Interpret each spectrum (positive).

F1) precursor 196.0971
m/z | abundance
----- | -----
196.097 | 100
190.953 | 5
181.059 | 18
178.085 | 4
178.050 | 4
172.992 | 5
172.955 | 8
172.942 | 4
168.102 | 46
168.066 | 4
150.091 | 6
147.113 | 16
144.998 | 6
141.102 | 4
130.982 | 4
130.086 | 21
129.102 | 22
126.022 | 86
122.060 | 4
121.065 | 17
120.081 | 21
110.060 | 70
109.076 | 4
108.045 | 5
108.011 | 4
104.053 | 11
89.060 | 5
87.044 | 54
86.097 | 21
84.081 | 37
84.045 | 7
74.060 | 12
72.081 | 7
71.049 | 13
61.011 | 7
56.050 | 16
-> Likely formula C10H13NO3 ([M+H]+, ion C10H14NO3+). Confidence 0.84. tR 0.4 min.
Peak assignments: m/z 196.097 precursor | m/z 168.102 C9H14NO2+ | m/z 168.066 C8H10NO3+ | m/z 150.091 C9H12NO+ | m/z 130.086 C6H12NO2+ | m/z 122.060 C7H8NO+ | m/z 121.065 C8H9O+ | m/z 120.081 C8H10N+ | m/z 110.060 C6H8NO+ | m/z 108.045 C6H6NO+ | m/z 89.060 C4H9O2+ | m/z 87.044 C4H7O2+ | m/z 84.081 C5H10N+ | m/z 84.045 C4H6NO+ | m/z 74.060 C3H8NO+ | m/z 72.081 C4H10N+ | m/z 71.049 C4H7O+ | m/z 56.050 C3H6N+

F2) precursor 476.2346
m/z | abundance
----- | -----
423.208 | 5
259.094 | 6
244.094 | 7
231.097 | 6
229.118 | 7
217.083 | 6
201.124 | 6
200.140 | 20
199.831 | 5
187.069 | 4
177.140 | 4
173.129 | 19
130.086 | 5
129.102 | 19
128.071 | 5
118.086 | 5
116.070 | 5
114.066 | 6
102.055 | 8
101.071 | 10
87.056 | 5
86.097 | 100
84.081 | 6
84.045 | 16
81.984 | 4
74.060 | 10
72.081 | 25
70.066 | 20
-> Likely formula C19H33N5O9 ([M+H]+, ion C19H34N5O9+). A better scan would help confirm this. Confidence 0.81. tR 0.6 min.
Peak assignments: m/z 423.208 C16H31N4O9+ | m/z 244.094 C9H14N3O5+ | m/z 231.097 C9H15N2O5+ | m/z 229.118 C10H17N2O4+ | m/z 217.083 C8H13N2O5+ | m/z 201.124 C9H17N2O3+ | m/z 200.140 C9H18N3O2+ | m/z 173.129 C8H17N2O2+ | m/z 130.086 C6H12NO2+ | m/z 129.102 C6H13N2O+ | m/z 128.071 C6H10NO2+ | m/z 118.086 C5H12NO2+ | m/z 116.070 C5H10NO2+ | m/z 114.066 C4H8N3O+ | m/z 102.055 C4H8NO2+ | m/z 101.071 C4H9N2O+ | m/z 87.056 C3H7N2O+ | m/z 86.097 C5H12N+ | m/z 84.081 C5H10N+ | m/z 84.045 C4H6NO+ | m/z 74.060 C3H8NO+ | m/z 72.081 C4H10N+ | m/z 70.066 C4H8N+

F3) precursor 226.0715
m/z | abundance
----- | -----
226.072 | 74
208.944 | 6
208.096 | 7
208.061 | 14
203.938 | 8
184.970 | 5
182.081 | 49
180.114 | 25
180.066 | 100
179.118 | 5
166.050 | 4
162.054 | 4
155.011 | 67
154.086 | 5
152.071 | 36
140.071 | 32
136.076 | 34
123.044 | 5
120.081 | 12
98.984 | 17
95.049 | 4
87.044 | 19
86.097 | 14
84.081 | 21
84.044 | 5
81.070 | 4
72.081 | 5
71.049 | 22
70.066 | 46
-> Likely formula C10H11NO5 ([M+H]+, ion C10H12NO5+). Confidence 0.79. tR 0.7 min.
Peak assignments: m/z 226.072 precursor | m/z 208.061 C10H10NO4+ | m/z 182.081 C9H12NO3+ | m/z 180.066 C9H10NO3+ | m/z 166.050 C8H8NO3+ | m/z 162.054 C9H8NO2+ | m/z 154.086 C8H12NO2+ | m/z 152.071 C8H10NO2+ | m/z 140.071 C7H10NO2+ | m/z 136.076 C8H10NO+ | m/z 123.044 C7H7O2+ | m/z 120.081 C8H10N+ | m/z 95.049 C6H7O+ | m/z 87.044 C4H7O2+ | m/z 84.044 C4H6NO+ | m/z 81.070 C6H9+ | m/z 71.049 C4H7O+ | m/z 70.066 C4H8N+

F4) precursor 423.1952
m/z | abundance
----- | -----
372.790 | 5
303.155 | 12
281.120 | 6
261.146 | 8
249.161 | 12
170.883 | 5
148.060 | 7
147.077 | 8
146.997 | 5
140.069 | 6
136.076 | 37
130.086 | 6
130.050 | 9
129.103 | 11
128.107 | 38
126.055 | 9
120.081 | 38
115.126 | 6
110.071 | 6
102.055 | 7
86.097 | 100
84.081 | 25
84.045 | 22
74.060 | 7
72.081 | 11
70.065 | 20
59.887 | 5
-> Best ion formula, uncertain: C17H31N2O10+. A better scan would help confirm this. Confidence 0.71. tR 0.8 min.
Ranked candidates for C17H30N2O10 [M+H]+: 0.11 N-Fructosyl isoleucylglutamate, CCC(C)C(NCC1(O)OCC(O)C(O)C1O)C(=O)NC(CCC(=O)O)C(=O)O | 0.89 other
Peak assignments: m/z 303.155 C13H23N2O6+ | m/z 261.146 C11H21N2O5+ | m/z 249.161 C14H21N2O2+ | m/z 148.060 C5H10NO4+ | m/z 147.077 C5H11N2O3+ | m/z 136.076 C8H10NO+ | m/z 130.086 C6H12NO2+ | m/z 130.050 C5H8NO3+ | m/z 129.103 C6H13N2O+ | m/z 128.107 C7H14NO+ | m/z 126.055 C6H8NO2+ | m/z 120.081 C8H10N+ | m/z 102.055 C4H8NO2+ | m/z 86.097 C5H12N+ | m/z 84.081 C5H10N+ | m/z 84.045 C4H6NO+ | m/z 74.060 C3H8NO+ | m/z 72.081 C4H10N+ | m/z 70.065 C4H8N+

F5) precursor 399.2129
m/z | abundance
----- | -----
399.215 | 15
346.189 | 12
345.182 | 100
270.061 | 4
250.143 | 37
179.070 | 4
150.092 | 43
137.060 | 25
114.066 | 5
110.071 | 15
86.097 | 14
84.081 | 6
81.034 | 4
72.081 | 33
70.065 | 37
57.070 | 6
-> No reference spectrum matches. Candidate ion formulas, none certain: C19H31N2O7+ (score 0.45, explains 91%). Precursor loses 3 H2O to 345.182. By mass alone: 150.092 C9H12NO+, 114.066 C4H8N3O+, 110.071 C5H8N3+, 86.097 C5H12N+, 84.081 C5H10N+, 72.081 C4H10N+, 70.065 C4H8N+, 57.070 C4H9+. Possible markers: 110.071 (histidine immonium), 70.065 (proline immonium). tR 0.9 min.

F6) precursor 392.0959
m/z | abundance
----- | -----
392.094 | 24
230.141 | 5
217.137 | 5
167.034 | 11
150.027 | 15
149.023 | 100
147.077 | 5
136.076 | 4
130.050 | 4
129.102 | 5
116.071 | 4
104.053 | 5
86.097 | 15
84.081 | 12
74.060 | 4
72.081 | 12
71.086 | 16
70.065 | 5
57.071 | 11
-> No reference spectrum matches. Formula: undetermined. By mass alone: 147.077 C5H11N2O3+, 129.102 C6H13N2O+, 86.097 C5H12N+, 84.081 C5H10N+, 72.081 C4H10N+, 71.086 C5H11+, 70.065 C4H8N+, 57.071 C4H9+. Possible markers: 86.097 (leucine or isoleucine immonium). tR 0.9 min.

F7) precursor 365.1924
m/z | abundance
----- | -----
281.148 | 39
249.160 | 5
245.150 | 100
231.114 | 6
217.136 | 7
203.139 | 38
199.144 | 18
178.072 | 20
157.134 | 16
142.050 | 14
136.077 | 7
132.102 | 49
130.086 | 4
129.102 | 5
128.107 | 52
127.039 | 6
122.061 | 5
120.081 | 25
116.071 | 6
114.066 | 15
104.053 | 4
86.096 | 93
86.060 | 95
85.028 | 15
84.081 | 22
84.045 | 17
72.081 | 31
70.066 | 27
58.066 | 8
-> Likely formula C15H28N2O8 ([M+H]+, ion C15H29N2O8+). Likely class: Carboxylic acids and derivatives. A better scan would help confirm this. Confidence 0.88. tR 1.1 min.
Peak assignments: m/z 281.148 C14H21N2O4+ | m/z 249.160 C14H21N2O2+ | m/z 245.150 C11H21N2O4+ | m/z 231.114 C13H15N2O2+ | m/z 203.139 C9H19N2O3+ | m/z 199.144 C10H19N2O2+ | m/z 178.072 C6H12NO5+ | m/z 157.134 C8H17N2O+ | m/z 142.050 C6H8NO3+ | m/z 136.077 C8H10NO+ | m/z 132.102 C6H14NO2+ | m/z 130.086 C6H12NO2+ | m/z 129.102 C6H13N2O+ | m/z 128.107 C7H14NO+ | m/z 127.039 C6H7O3+ | m/z 122.061 C7H8NO+ | m/z 120.081 C8H10N+ | m/z 116.071 C5H10NO2+ | m/z 86.096 C5H12N+ | m/z 86.060 C4H8NO+ | m/z 85.028 C4H5O2+ | m/z 84.081 C5H10N+ | m/z 84.045 C4H6NO+ | m/z 72.081 C4H10N+ | m/z 70.066 C4H8N+ | m/z 58.066 C3H8N+

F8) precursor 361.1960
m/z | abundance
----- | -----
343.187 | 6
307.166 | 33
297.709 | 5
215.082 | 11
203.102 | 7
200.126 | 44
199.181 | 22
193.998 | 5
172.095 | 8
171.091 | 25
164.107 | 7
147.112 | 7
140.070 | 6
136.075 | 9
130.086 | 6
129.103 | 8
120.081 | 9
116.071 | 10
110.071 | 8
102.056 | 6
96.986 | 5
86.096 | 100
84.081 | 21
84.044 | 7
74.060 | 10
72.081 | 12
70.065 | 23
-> Likely formula C16H28N2O7 ([M+H]+, ion C16H29N2O7+). A better scan would help confirm this. Confidence 0.79. tR 1.4 min.
Peak assignments: m/z 343.187 C16H27N2O6+ | m/z 307.166 C16H23N2O4+ | m/z 203.102 C8H15N2O4+ | m/z 199.181 C11H23N2O+ | m/z 171.091 C11H11N2+ | m/z 164.107 C10H14NO+ | m/z 147.112 C6H15N2O2+ | m/z 140.070 C7H10NO2+ | m/z 136.075 C8H10NO+ | m/z 130.086 C6H12NO2+ | m/z 129.103 C6H13N2O+ | m/z 120.081 C8H10N+ | m/z 116.071 C5H10NO2+ | m/z 102.056 C4H8NO2+ | m/z 86.096 C5H12N+ | m/z 84.081 C5H10N+ | m/z 84.044 C4H6NO+ | m/z 74.060 C3H8NO+ | m/z 72.081 C4H10N+ | m/z 70.065 C4H8N+

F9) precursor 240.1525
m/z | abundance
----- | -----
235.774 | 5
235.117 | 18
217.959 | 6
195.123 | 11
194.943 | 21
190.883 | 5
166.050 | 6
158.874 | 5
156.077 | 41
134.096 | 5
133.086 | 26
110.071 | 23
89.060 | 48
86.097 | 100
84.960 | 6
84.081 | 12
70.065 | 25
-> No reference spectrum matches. Formula: undetermined. By mass alone: 134.096 C9H12N+, 110.071 C5H8N3+, 86.097 C5H12N+, 84.081 C5H10N+, 70.065 C4H8N+. Possible markers: 110.071 (histidine immonium), 86.097 (leucine or isoleucine immonium), 70.065 (proline immonium). tR 1.5 min.

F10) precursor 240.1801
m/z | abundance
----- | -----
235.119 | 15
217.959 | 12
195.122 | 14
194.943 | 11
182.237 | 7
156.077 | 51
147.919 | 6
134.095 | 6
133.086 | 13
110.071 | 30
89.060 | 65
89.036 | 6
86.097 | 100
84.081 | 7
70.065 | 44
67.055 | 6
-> Best ion formula, uncertain: C10H26NO5+. A better scan would help confirm this. Confidence 0.85. tR 1.6 min.
Peak assignments: m/z 195.122 C8H19O5+ | m/z 89.060 C4H9O2+ | m/z 67.055 C5H7+

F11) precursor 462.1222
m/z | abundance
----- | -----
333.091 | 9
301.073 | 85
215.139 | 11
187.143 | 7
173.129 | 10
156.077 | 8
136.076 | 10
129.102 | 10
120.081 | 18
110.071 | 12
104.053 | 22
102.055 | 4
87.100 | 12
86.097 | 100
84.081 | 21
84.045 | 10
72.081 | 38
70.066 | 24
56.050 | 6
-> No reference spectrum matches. Candidate ion formulas, none certain: C23H20N5O4S+ (score 0.08, explains 96%). By mass alone: 173.129 C8H17N2O2+, 136.076 C8H10NO+, 120.081 C8H10N+, 110.071 C5H8N3+, 86.097 C5H12N+, 84.081 C5H10N+, 84.045 C4H6NO+, 72.081 C4H10N+, 70.066 C4H8N+, 56.050 C3H6N+. Possible markers: 120.081 (phenylalanine immonium), 86.097 (leucine or isoleucine immonium), 84.081 (lysine or pipecolate immonium). tR 2.3 min.

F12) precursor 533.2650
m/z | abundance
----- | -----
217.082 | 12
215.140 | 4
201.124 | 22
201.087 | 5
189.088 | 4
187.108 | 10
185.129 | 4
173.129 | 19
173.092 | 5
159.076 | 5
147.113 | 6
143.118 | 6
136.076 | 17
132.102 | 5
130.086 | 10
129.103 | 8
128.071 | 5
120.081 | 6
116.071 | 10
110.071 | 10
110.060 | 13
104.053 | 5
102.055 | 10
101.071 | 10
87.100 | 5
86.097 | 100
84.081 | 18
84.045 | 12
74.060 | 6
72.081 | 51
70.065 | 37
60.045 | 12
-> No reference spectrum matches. Candidate ion formulas, none certain: C31H37N2O6+ (score 0.23, explains 96%). By mass alone: 173.129 C8H17N2O2+, 173.092 C7H13N2O3+, 147.113 C6H15N2O2+, 143.118 C7H15N2O+, 136.076 C8H10NO+, 129.103 C6H13N2O+, 128.071 C6H10NO2+, 120.081 C8H10N+, 116.071 C5H10NO2+, 110.071 C5H8N3+, 110.060 C6H8NO+, 102.055 C4H8NO2+, 101.071 C4H9N2O+, 86.097 C5H12N+, 84.081 C5H10N+, 84.045 C4H6NO+, 74.060 C3H8NO+, 72.081 C4H10N+, 70.065 C4H8N+, 60.045 C2H6NO+. Possible markers: 136.076 (tyrosine immonium), 86.097 (leucine or isoleucine immonium), 84.081 (lysine or pipecolate immonium). tR 2.5 min.

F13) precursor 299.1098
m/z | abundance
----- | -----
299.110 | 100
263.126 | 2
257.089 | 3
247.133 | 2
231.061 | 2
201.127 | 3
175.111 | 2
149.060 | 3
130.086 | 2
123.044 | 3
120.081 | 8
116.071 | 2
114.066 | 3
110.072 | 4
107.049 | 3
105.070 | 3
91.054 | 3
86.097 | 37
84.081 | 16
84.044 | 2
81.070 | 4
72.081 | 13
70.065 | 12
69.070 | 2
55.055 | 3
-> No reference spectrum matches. Candidate ion formulas, none certain: C10H15N6O5+ (score 0.27, explains 93%). By mass alone: 123.044 C7H7O2+, 120.081 C8H10N+, 116.071 C5H10NO2+, 114.066 C4H8N3O+, 105.070 C8H9+, 91.054 C7H7+, 86.097 C5H12N+, 84.081 C5H10N+, 84.044 C4H6NO+, 81.070 C6H9+, 72.081 C4H10N+, 70.065 C4H8N+, 69.070 C5H9+, 55.055 C4H7+. Possible markers: 120.081 (phenylalanine immonium), 86.097 (leucine or isoleucine immonium), 84.081 (lysine or pipecolate immonium). tR 2.8 min.

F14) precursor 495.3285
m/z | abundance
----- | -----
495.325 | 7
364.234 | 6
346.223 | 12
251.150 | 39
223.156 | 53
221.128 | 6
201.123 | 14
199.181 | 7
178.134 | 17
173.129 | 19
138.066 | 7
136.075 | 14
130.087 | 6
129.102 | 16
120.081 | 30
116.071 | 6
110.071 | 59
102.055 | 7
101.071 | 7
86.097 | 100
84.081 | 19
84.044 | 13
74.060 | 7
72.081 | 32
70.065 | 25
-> Likely formula C24H42N6O5 ([M+H]+, ion C24H43N6O5+). Confidence 0.85. tR 2.8 min.
Peak assignments: m/z 495.325 precursor | m/z 364.234 C18H30N5O3+ | m/z 346.223 C18H28N5O2+ | m/z 251.150 C12H19N4O2+ | m/z 223.156 C11H19N4O+ | m/z 221.128 C12H17N2O2+ | m/z 201.123 C9H17N2O3+ | m/z 199.181 C11H23N2O+ | m/z 178.134 C10H16N3+ | m/z 173.129 C8H17N2O2+ | m/z 138.066 C6H8N3O+ | m/z 136.075 C8H10NO+ | m/z 130.087 C6H12NO2+ | m/z 129.102 C6H13N2O+ | m/z 120.081 C8H10N+ | m/z 116.071 C5H10NO2+ | m/z 110.071 C5H8N3+ | m/z 102.055 C4H8NO2+ | m/z 101.071 C4H9N2O+ | m/z 86.097 C5H12N+ | m/z 84.081 C5H10N+ | m/z 84.044 C4H6NO+ | m/z 74.060 C3H8NO+ | m/z 72.081 C4H10N+ | m/z 70.065 C4H8N+

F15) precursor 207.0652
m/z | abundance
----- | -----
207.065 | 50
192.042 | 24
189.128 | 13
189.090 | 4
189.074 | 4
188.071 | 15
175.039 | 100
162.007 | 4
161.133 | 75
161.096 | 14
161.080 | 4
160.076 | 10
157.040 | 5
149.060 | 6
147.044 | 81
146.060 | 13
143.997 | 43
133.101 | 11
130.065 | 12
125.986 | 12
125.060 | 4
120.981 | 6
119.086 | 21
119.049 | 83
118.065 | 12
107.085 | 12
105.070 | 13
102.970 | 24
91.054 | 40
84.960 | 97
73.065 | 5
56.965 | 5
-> [M+H-H2O]+ of C11H12O5; probably Sinapic acid, COc1cc(C=CC(=O)O)cc(OC)c1O or a near isomer. Likely class: Cinnamic acids and derivatives. Confidence 0.85. tR 2.9 min.
Ranked candidates for C11H12O5 [M+H-H2O]+: 0.40 Sinapic acid, COc1cc(C=CC(=O)O)cc(OC)c1O | 0.60 other
Peak assignments: m/z 207.065 precursor | m/z 192.042 C10H8O4+• | m/z 175.039 C10H7O3+ | m/z 149.060 C9H9O2+ | m/z 147.044 C9H7O2+ | m/z 125.060 C7H9O2+ | m/z 119.086 C9H11+ | m/z 119.049 C8H7O+ | m/z 107.085 C8H11+ | m/z 105.070 C8H9+ | m/z 91.054 C7H7+

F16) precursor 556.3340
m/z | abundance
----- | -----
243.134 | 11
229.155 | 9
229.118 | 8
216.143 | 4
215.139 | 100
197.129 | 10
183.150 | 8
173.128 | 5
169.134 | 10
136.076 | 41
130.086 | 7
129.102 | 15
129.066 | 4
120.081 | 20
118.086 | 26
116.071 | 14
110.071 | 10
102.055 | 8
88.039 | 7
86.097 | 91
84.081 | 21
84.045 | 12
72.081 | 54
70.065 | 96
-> Best ion formula, uncertain: C26H46N5O8+. Confidence 0.74. tR 2.9 min.
Peak assignments: m/z 243.134 C11H19N2O4+ | m/z 229.155 C11H21N2O3+ | m/z 229.118 C10H17N2O4+ | m/z 215.139 C10H19N2O3+ | m/z 197.129 C10H17N2O2+ | m/z 183.150 C10H19N2O+ | m/z 173.128 C8H17N2O2+ | m/z 169.134 C9H17N2O+ | m/z 136.076 C8H10NO+ | m/z 130.086 C6H12NO2+ | m/z 129.102 C6H13N2O+ | m/z 129.066 C5H9N2O2+ | m/z 120.081 C8H10N+ | m/z 118.086 C5H12NO2+ | m/z 116.071 C5H10NO2+ | m/z 110.071 C5H8N3+ | m/z 102.055 C4H8NO2+ | m/z 88.039 C3H6NO2+ | m/z 86.097 C5H12N+ | m/z 84.081 C5H10N+ | m/z 84.045 C4H6NO+ | m/z 72.081 C4H10N+ | m/z 70.065 C4H8N+
